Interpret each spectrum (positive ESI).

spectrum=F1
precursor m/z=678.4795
85.101[2%] (C6H13+)
87.044[2%] (C4H7O2+)
89.059[14%] (C4H9O2+)
121.064[3%] (C8H9O+)
131.072[2%]
133.086[16%]
147.079[2%] (C10H11O+)
165.090[3%] (C10H13O2+)
175.093[2%]
177.112[6%] (C8H17O4+)
247.204[8%] (C17H27O+)
265.165[2%] (C12H25O6+)
273.223[3%]
291.233[9%] (C19H31O2+)
292.237[2%]
335.255[2%]
661.451[14%] (C35H65O11+ (NH3 lost))
662.456[7%]
675.423[2%]
675.455[2%]
676.457[2%]
678.479[100%] (precursor)
Tentatively CCCCCCCCCc1ccc(OCCOCCOCCOCCOCCOCCOCCOCCOCCOCCO)cc1 or a related isomer (C35H64O11, [M+NH4]+). (p = 0.50). It comes off at 6.5 min.
Chance of each structure for C35H64O11 [M+NH4]+: CCCCCCCCCc1ccc(OCCOCCOCCOCCOCCOCCOCCOCCOCCOCCO)cc1, p=0.27; CCCCCCC(C)(C)c1ccc(OCCOCCOCCOCCOCCOCCOCCOCCOCCOCCO)cc1, p=0.16; CC(C)CC(C)CC(C)c1ccc(OCCOCCOCCOCCOCCOCCOCCOCCOCCOCCO)cc1, p=0.04; other, p=0.53

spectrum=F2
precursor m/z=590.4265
85.102[2%] (C6H13+)
87.043[7%] (C4H7O2+)
89.059[17%]
121.063[5%]
133.086[17%]
149.096[2%] (C10H13O+)
163.111[2%] (C11H15O+)
165.093[4%]
177.112[9%]
221.141[5%]
247.206[13%] (C17H27O+)
248.216[2%]
291.233[12%] (C19H31O2+)
292.235[3%]
335.259[2%]
447.259[5%] (C22H39O9+)
573.400[40%] (C31H57O9+ (NH3 lost))
574.405[9%]
575.403[2%]
587.413[2%]
588.417[3%]
590.428[100%] (precursor)
Tentatively CCCCCCCCCc1ccc(OCCOCCOCCOCCOCCOCCOCCOCCO)cc1 or a related isomer (C31H56O9, [M+NH4]+). (p = 0.51). It comes off at 6.5 min.
Chance of each structure for C31H56O9 [M+NH4]+: CCCCCCC(C)(C)c1ccc(OCCOCCOCCOCCOCCOCCOCCOCCO)cc1, p=0.19; CCCCCCCCCc1ccc(OCCOCCOCCOCCOCCOCCOCCOCCO)cc1, p=0.18; other, p=0.63

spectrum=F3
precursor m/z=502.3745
85.100[13%]
89.059[20%]
95.083[4%]
119.082[4%]
121.066[24%]
133.086[24%]
135.083[4%]
147.079[9%]
165.091[19%] (C10H13O2+)
177.114[11%]
191.102[7%]
209.118[9%] (C12H17O3+)
247.208[18%]
271.160[8%]
291.229[17%]
359.205[42%] (C18H31O7+)
360.206[5%]
485.298[4%]
485.347[100%] (C27H49O7+ (NH3 lost))
486.349[23%]
500.329[6%]
502.374[47%]
Best ion formula, uncertain: C27H52NO7+. A better scan would help confirm this. (p = 0.82). It comes off at 6.5 min.
Chance of each structure for C27H48O7 [M+NH4]+: CCCCCCCCCc1ccc(OCCOCCOCCOCCOCCOCCO)cc1, p=0.27; CCCCCCCCCc1ccccc1OCCOCCOCCOCCOCCOCCO, p=0.21; other, p=0.52

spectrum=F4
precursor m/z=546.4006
85.101[3%] (C6H13+)
89.060[16%]
121.064[7%] (C8H9O+)
133.085[15%]
161.133[4%] (C12H17+)
165.091[6%] (C10H13O2+)
177.113[10%]
231.212[13%]
247.206[12%] (C17H27O+)
248.210[5%]
291.231[20%] (C19H31O2+)
292.233[6%]
335.257[5%]
351.253[9%]
403.232[12%] (C20H35O8+)
411.271[10%]
471.293[17%]
472.308[4%]
529.374[64%] (C29H53O8+ (NH3 lost))
530.376[19%]
531.375[4%]
546.399[100%]
Tentatively CCCCCCCCCc1ccc(OCCOCCOCCOCCOCCOCCOCCO)cc1 or a related isomer (C29H52O8, [M+NH4]+). (p = 0.52). It comes off at 6.5 min.
Chance of each structure for C29H52O8 [M+NH4]+: CCCCCCC(C)(C)c1ccc(OCCOCCOCCOCCOCCOCCOCCO)cc1, p=0.21; CCCCCCCCCc1ccc(OCCOCCOCCOCCOCCOCCOCCO)cc1, p=0.12; other, p=0.67

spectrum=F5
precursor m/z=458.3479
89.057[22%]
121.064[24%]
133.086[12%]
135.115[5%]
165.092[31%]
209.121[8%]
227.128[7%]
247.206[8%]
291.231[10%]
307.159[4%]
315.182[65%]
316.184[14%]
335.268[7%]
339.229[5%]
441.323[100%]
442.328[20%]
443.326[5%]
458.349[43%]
Ion formula C25H48NO6+; adduct and structure open. A better scan would help confirm this. It comes off at 6.5 min.

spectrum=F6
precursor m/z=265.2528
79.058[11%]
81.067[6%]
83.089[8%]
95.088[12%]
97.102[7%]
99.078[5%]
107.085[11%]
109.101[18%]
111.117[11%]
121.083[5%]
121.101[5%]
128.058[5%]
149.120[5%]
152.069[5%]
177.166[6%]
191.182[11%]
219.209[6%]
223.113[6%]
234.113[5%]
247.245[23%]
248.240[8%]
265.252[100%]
Ion formula C18H33O+; adduct and structure open. It comes off at 6.5 min.

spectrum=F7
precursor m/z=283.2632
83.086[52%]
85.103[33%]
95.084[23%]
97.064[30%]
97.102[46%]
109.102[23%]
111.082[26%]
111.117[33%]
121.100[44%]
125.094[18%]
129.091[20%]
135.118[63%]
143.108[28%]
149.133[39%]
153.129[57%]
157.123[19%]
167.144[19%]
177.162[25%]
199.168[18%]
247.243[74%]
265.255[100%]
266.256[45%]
Ion formula C18H35O2+; adduct and structure open. A better scan would help confirm this. It comes off at 6.6 min.

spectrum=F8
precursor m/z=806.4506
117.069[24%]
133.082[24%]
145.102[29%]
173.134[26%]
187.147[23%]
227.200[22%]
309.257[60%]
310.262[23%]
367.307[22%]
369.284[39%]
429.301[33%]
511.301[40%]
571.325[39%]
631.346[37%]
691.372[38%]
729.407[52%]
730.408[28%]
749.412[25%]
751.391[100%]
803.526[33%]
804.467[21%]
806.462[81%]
Best ion formula, uncertain: C39H68NO16+. A better scan would help confirm this. It comes off at 6.6 min.

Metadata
Sample origin: Homo sapiens
Acquired on: maXis
Study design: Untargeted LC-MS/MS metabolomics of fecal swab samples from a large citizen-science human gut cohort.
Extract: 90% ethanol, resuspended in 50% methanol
Material: feces
Title: AmericanGut3K dataset
